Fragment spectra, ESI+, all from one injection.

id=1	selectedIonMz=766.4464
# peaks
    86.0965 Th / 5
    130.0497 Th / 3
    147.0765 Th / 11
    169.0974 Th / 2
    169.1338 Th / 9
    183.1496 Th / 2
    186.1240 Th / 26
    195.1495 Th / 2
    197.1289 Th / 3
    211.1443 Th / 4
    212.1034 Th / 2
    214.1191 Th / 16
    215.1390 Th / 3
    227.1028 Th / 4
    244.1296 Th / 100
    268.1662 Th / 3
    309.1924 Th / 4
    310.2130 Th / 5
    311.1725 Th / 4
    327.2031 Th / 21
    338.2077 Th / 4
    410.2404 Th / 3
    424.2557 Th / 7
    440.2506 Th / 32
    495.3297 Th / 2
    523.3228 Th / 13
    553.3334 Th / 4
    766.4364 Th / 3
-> C35H60N9O10+; most likely C35H59N9O10 as [M+H]+. No structure assigned. (p = 0.82). tR 249 s.
Peaks:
86.0965 C5H12N+
147.0765 C5H11N2O3+
169.1338 C9H17N2O+
186.1240 C8H16N3O2+
214.1191 C9H16N3O3+
227.1028 C10H15N2O4+
244.1296 C10H18N3O4+
310.2130 C16H28N3O3+

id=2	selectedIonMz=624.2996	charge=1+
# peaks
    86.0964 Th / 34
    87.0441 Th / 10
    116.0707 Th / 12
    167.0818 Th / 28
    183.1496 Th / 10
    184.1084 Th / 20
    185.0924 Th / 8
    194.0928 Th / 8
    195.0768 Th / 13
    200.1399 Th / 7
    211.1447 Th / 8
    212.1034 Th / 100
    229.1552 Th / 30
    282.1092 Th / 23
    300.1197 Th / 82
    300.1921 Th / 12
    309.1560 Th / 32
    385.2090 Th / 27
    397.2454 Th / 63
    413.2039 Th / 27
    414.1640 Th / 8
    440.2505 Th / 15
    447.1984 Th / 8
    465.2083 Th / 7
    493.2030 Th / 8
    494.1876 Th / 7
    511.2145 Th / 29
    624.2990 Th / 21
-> Precursor loses C12H20O10 to 300.1921. By mass alone: 167.0818 C8H11N2O2+, 116.0707 C5H10NO2+, 87.0441 C4H7O2+, 86.0964 C5H12N+. Ranked ion formulas (unconfirmed): C27H42N7O10+ (score 0.20, explains 100%). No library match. tR 247 s.

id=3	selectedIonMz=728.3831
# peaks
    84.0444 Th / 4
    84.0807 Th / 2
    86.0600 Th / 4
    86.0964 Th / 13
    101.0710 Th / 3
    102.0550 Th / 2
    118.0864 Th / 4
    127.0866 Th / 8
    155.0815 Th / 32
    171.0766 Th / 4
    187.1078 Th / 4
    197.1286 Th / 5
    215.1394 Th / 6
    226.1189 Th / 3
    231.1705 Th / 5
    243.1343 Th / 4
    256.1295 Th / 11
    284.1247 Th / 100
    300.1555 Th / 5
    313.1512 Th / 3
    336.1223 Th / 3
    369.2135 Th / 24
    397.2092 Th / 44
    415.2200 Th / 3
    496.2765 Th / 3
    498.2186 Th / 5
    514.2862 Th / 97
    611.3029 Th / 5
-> Tentative composition C32H54N7O12+. Another ion of the same compound would help confirm this. (p = 0.60). tR 247 s.
Peaks:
84.0444 C4H6NO+
86.0964 C5H12N+
127.0866 C6H11N2O+
155.0815 C7H11N2O2+
197.1286 C10H17N2O2+
215.1394 C10H19N2O3+
231.1705 C11H23N2O3+
243.1343 C11H19N2O4+
256.1295 C11H18N3O4+
300.1555 C13H22N3O5+
397.2092 C18H29N4O6+
498.2186 C21H32N5O9+
611.3029 C27H43N6O10+ loss of C5H11NO2

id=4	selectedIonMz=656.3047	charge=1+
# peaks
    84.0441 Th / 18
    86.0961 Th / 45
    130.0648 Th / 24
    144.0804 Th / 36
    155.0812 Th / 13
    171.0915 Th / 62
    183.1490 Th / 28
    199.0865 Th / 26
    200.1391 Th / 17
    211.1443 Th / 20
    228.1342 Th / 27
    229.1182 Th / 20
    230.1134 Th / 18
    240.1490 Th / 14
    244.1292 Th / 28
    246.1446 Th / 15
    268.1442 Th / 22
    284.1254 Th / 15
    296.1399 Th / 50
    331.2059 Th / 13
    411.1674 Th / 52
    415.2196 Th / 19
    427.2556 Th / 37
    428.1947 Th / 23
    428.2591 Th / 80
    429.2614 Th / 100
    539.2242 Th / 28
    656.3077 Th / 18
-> C31H42N7O9+; most likely C31H41N7O9 as [M+H]+. No structure assigned. This scan alone may not settle the call. (p = 0.80). tR 244 s.
Peaks:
84.0441 C4H6NO+
86.0961 C5H12N+
130.0648 C9H8N+
144.0804 C10H10N+
155.0812 C7H11N2O2+
171.0915 C11H11N2+
183.1490 C10H19N2O+
199.0865 C12H11N2O+
200.1391 C9H18N3O2+
211.1443 C11H19N2O2+
228.1342 C10H18N3O3+
229.1182 C10H17N2O4+
230.1134 C9H16N3O4+
240.1490 C15H18N3+
244.1292 C10H18N3O4+
246.1446 C10H20N3O4+
268.1442 C16H18N3O+
296.1399 C17H18N3O2+
331.2059 C24H27O+
411.1674 C21H23N4O5+
415.2196 C18H31N4O7+
427.2556 C20H35N4O6+
539.2242 C26H31N6O7+ loss of C5H11NO2
656.3077 C31H42N7O9+ precursor

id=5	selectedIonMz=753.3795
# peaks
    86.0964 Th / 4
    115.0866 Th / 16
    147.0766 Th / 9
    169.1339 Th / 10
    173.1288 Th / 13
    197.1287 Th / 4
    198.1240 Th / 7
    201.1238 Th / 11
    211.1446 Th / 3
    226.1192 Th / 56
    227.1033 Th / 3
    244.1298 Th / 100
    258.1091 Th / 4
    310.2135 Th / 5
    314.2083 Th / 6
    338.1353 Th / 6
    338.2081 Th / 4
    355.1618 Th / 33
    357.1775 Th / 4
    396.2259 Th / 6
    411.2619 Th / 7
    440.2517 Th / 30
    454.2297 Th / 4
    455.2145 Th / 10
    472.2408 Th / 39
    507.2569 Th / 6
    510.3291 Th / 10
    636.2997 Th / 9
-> C33H53N8O12+; most likely C33H52N8O12 as [M+H]+. No structure assigned. (p = 0.82). tR 248 s.
Peaks:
115.0866 C5H11N2O+
147.0766 C5H11N2O3+
169.1339 C9H17N2O+
173.1288 C8H17N2O2+
198.1240 C9H16N3O2+
201.1238 C9H17N2O3+
226.1192 C10H16N3O3+
310.2135 C16H28N3O3+
440.2517 C20H34N5O6+

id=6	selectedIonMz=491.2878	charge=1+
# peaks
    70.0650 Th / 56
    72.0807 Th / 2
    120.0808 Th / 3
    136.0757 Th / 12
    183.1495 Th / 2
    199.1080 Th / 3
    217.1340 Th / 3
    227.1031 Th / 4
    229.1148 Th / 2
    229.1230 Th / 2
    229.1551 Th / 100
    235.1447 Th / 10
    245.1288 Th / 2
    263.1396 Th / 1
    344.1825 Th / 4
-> C25H39N4O6+; most likely C25H38N4O6 as [M+H]+. No structure assigned. (p = 0.89). tR 245 s.
Ranked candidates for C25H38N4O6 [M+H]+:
tyrosyl-l-valyl-l-prolyl-l-leucine, CC(C)CC(NC(=O)C1CCCN1C(=O)C(NC(=O)C(N)Cc1ccc(O)cc1)C(C)C)C(=O)O, p=18%
CCC(C)C(NC(=O)C1CCCN1C(=O)C(NC(=O)C(N)Cc1ccc(O)cc1)C(C)C)C(=O)O (in silico), p=3%
something else, p=79%
Peaks:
70.0650 C4H8N+
136.0757 C8H10NO+
227.1031 C10H15N2O4+
229.1551 C11H21N2O3+
235.1447 C13H19N2O2+
344.1825 C15H26N3O6+ loss of C10H13N

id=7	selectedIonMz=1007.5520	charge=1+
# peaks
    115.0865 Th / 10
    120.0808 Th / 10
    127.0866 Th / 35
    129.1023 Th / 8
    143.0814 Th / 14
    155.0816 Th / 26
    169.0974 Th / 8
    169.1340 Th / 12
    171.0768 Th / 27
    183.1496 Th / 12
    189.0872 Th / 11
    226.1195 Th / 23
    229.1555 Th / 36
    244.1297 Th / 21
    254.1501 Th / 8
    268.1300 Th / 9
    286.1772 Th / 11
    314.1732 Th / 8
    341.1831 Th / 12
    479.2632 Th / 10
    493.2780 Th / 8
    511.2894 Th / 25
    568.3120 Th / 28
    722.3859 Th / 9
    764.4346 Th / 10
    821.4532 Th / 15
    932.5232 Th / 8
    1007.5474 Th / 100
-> By mass alone: 171.0768 C7H11N2O3+, 169.1340 C9H17N2O+, 169.0974 C8H13N2O2+, 155.0816 C7H11N2O2+, 143.0814 C6H11N2O2+, 129.1023 C6H13N2O+, 127.0866 C6H11N2O+, 120.0808 C8H10N+, 115.0865 C5H11N2O+. Formula: undetermined. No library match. tR 244 s.

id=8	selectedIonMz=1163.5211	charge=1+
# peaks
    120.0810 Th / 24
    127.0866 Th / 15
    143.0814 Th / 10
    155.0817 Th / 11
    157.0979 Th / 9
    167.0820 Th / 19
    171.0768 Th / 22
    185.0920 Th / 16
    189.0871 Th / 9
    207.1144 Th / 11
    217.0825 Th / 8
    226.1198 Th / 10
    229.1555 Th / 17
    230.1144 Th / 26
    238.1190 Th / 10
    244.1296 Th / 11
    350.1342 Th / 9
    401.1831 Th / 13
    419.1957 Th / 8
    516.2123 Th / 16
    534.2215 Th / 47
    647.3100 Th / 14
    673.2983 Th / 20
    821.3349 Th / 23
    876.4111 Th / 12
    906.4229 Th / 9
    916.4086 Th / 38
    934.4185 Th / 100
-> By mass alone: 171.0768 C7H11N2O3+, 167.0820 C8H11N2O2+, 155.0817 C7H11N2O2+, 143.0814 C6H11N2O2+, 127.0866 C6H11N2O+, 120.0810 C8H10N+. Formula: undetermined. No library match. tR 244 s.

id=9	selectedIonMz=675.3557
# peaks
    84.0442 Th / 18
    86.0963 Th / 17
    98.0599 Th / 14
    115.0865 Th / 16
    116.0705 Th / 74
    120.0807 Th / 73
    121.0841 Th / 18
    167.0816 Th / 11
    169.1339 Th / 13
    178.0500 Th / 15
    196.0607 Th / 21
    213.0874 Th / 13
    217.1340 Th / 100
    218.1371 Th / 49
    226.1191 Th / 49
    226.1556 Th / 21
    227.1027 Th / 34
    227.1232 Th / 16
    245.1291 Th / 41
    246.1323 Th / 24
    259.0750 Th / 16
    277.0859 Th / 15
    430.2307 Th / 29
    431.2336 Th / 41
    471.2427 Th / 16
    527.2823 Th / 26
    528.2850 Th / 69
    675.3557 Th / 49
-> By mass alone: 169.1339 C9H17N2O+, 167.0816 C8H11N2O2+, 120.0807 C8H10N+, 116.0705 C5H10NO2+, 115.0865 C5H11N2O+, 98.0599 C5H8NO+, 86.0963 C5H12N+, 84.0442 C4H6NO+. Formula: undetermined. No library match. tR 245 s.

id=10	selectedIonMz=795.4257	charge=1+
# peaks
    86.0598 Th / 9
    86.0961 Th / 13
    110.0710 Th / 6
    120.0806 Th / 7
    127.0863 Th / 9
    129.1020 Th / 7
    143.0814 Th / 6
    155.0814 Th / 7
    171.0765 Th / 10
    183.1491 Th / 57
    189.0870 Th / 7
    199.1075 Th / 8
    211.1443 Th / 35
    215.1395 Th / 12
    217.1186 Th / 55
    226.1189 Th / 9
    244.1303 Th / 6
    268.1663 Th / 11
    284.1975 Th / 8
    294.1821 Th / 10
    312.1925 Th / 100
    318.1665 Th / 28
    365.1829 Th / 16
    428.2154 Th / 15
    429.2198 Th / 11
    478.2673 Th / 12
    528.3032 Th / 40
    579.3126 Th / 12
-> Tentative composition C36H59N8O12+. Another ion of the same compound would help confirm this. (p = 0.68). tR 247 s.
Peaks:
86.0598 C4H8NO+
86.0961 C5H12N+
110.0710 C5H8N3+
120.0806 C8H10N+
127.0863 C6H11N2O+
129.1020 C6H13N2O+
143.0814 C6H11N2O2+
155.0814 C7H11N2O2+
171.0765 C7H11N2O3+
183.1491 C10H19N2O+
189.0870 C7H13N2O4+
199.1075 C9H15N2O3+
211.1443 C11H19N2O2+
215.1395 C10H19N2O3+
217.1186 C9H17N2O4+
226.1189 C10H16N3O3+
268.1663 C13H22N3O3+
284.1975 C14H26N3O3+
294.1821 C15H24N3O3+
478.2673 C23H36N5O6+

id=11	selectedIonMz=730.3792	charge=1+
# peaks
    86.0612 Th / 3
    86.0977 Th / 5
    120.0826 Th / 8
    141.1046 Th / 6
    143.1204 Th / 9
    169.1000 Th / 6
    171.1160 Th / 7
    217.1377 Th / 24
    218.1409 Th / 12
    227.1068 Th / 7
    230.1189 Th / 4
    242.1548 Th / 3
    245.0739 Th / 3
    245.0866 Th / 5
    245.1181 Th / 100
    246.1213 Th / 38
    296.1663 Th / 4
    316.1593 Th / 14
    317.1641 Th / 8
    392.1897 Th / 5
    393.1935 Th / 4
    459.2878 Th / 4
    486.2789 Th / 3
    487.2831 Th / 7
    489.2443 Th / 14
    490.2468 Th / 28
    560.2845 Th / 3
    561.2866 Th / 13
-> Tentative composition C35H52N7O10+. Another ion of the same compound would help confirm this. (p = 0.87). tR 245 s.
Peaks:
171.1160 C13H15+
227.1068 C15H15O2+
245.0866 C7H17O9+
245.1181 C15H17O3+
317.1641 C21H21N2O+
392.1897 C13H26N7O7+
459.2878 C27H35N6O+

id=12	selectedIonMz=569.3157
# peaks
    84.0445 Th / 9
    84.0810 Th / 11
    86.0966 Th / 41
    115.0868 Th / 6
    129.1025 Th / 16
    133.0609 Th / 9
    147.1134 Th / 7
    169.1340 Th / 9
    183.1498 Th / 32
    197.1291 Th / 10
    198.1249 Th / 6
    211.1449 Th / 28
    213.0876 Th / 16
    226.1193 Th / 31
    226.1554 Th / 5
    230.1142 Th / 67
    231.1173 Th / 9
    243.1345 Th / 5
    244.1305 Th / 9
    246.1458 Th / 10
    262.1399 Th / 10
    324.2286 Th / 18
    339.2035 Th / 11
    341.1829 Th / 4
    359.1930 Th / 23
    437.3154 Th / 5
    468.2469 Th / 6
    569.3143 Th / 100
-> By mass alone: 169.1340 C9H17N2O+, 147.1134 C6H15N2O2+, 129.1025 C6H13N2O+, 115.0868 C5H11N2O+, 86.0966 C5H12N+, 84.0810 C5H10N+, 84.0445 C4H6NO+. Formula: undetermined. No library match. tR 248 s.

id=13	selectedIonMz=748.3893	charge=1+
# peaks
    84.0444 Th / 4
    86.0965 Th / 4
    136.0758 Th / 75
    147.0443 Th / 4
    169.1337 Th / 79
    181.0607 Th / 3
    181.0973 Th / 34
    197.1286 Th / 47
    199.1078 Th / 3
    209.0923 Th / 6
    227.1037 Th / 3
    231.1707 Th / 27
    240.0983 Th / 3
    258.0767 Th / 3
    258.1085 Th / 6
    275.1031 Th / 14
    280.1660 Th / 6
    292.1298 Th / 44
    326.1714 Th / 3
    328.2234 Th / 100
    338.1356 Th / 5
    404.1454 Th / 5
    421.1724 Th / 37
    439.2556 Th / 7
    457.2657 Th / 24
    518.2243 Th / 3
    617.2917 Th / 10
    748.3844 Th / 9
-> [M+H]+ of C35H53N7O11; a weak lead is CC(C)CC(NC(=O)C(NC(=O)C1CCCN1C(=O)C(CCC(=O)O)NC(=O)C(CCC(N)=O)NC(=O)C(N)Cc1ccc(O)cc1)C(C)C)C(=O)O or something close to it. Likely class: Carboxylic acids and derivatives. (p = 0.52). tR 248 s.
Ranked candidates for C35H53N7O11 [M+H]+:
CC(C)CC(NC(=O)C(NC(=O)C1CCCN1C(=O)C(CCC(=O)O)NC(=O)C(CCC(N)=O)NC(=O)C(N)Cc1ccc(O)cc1)C(C)C)C(=O)O, p=37%
something else, p=63%
Peaks:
86.0965 C5H12N+
136.0758 C8H10NO+
169.1337 C9H17N2O+
181.0973 C9H13N2O2+
197.1286 C10H17N2O2+
209.0923 C10H13N2O3+
231.1707 C11H23N2O3+
258.1085 C10H16N3O5+
280.1660 C14H22N3O3+
421.1724 C19H25N4O7+
617.2917 C29H41N6O9+ loss of C6H13NO2
748.3844 C35H54N7O11+ precursor

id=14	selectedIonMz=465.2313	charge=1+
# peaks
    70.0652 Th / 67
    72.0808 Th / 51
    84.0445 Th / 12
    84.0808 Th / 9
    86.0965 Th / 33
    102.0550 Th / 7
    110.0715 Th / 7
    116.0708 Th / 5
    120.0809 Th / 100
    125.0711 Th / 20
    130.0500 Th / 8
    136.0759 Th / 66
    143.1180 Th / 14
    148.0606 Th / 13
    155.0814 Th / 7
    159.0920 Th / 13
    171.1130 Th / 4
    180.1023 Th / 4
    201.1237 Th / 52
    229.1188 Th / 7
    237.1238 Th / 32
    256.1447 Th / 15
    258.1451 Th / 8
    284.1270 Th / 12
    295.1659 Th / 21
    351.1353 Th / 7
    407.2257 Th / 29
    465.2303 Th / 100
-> By mass alone: 159.0920 C10H11N2+, 155.0814 C7H11N2O2+, 148.0606 C5H10NO4+, 143.1180 C7H15N2O+, 136.0759 C8H10NO+, 130.0500 C5H8NO3+, 125.0711 C6H9N2O+, 120.0809 C8H10N+, 110.0715 C5H8N3+, 102.0550 C4H8NO2+, 86.0965 C5H12N+, 84.0808 C5H10N+, 84.0445 C4H6NO+, 72.0808 C4H10N+, 70.0652 C4H8N+. Ranked ion formulas (unconfirmed): C17H33N6O9+ (score 0.11, explains 100%). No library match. tR 246 s.

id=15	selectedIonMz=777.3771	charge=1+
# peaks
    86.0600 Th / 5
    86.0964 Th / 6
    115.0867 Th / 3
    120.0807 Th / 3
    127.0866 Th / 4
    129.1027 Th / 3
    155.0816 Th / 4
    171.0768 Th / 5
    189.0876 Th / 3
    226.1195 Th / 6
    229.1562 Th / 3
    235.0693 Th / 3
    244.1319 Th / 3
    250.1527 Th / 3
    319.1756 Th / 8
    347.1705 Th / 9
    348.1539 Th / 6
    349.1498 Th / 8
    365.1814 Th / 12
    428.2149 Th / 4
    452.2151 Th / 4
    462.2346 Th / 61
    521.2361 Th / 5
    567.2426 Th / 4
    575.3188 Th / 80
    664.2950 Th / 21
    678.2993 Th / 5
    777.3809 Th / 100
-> By mass alone: 171.0768 C7H11N2O3+, 86.0964 C5H12N+, 86.0600 C4H8NO+. Formula: undetermined. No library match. tR 248 s.

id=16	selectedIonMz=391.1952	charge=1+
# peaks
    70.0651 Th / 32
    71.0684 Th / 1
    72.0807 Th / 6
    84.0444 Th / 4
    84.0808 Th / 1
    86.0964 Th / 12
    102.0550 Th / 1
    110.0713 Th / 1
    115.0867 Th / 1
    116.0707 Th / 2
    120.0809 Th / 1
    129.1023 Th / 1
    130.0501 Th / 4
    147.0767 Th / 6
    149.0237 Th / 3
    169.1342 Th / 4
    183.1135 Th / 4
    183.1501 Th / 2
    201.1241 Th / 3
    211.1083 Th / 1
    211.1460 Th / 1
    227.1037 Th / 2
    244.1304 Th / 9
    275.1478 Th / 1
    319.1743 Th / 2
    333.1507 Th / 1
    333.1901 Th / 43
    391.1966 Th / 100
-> By mass alone: 169.1342 C9H17N2O+, 147.0767 C5H11N2O3+, 130.0501 C5H8NO3+, 86.0964 C5H12N+, 84.0444 C4H6NO+, 72.0807 C4H10N+, 70.0651 C4H8N+. Ranked ion formulas (unconfirmed): C14H27N6O7+ (score 0.08, explains 97%). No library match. tR 245 s.

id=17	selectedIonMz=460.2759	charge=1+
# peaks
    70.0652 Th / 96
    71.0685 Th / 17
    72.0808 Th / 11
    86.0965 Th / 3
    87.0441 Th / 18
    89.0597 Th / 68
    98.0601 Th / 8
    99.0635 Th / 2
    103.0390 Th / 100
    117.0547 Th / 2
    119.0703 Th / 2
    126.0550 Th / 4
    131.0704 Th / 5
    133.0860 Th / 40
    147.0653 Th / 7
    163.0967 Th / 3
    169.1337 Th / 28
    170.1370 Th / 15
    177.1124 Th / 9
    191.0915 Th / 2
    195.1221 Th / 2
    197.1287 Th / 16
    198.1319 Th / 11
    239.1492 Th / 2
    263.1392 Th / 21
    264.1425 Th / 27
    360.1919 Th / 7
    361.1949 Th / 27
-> Tentative composition C19H42NO11+. (p = 0.70). tR 246 s.
Peaks:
87.0441 C4H7O2+
89.0597 C4H9O2+
103.0390 C4H7O3+
131.0704 C6H11O3+
147.0653 C6H11O4+
177.1124 C8H17O4+

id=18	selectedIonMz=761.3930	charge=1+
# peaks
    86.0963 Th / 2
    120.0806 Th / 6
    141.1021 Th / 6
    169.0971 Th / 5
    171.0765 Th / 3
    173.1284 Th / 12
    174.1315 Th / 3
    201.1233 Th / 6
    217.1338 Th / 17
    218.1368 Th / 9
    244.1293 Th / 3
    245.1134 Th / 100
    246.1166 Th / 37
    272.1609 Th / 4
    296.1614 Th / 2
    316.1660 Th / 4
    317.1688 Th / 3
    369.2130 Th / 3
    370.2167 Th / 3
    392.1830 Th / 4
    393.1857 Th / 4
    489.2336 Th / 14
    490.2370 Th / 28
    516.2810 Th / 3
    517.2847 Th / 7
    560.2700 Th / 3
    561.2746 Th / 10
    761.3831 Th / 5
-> By mass alone: 173.1284 C8H17N2O2+, 141.1021 C7H13N2O+, 120.0806 C8H10N+. Formula: undetermined. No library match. tR 245 s.

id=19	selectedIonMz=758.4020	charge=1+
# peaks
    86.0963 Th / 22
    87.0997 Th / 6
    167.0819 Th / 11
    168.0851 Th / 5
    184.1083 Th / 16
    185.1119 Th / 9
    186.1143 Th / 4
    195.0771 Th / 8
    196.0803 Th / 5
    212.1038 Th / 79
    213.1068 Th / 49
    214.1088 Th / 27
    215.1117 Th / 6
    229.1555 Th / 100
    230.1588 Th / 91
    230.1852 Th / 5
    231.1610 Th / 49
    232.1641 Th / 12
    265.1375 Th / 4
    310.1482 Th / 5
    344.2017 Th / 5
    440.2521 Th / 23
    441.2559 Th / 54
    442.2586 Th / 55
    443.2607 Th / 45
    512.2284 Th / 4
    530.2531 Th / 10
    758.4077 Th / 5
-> By mass alone: 167.0819 C8H11N2O2+, 86.0963 C5H12N+. Formula: undetermined. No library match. tR 247 s.

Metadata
Organism: Escherichia coli
Mass spectrometer: Orbitrap ID-X
Preparation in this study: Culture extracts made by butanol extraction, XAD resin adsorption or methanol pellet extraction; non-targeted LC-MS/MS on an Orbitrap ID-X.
Extract: XAD resin
Medium: M20
Method: Orbitrap ID-X LC-MS/MS
Title: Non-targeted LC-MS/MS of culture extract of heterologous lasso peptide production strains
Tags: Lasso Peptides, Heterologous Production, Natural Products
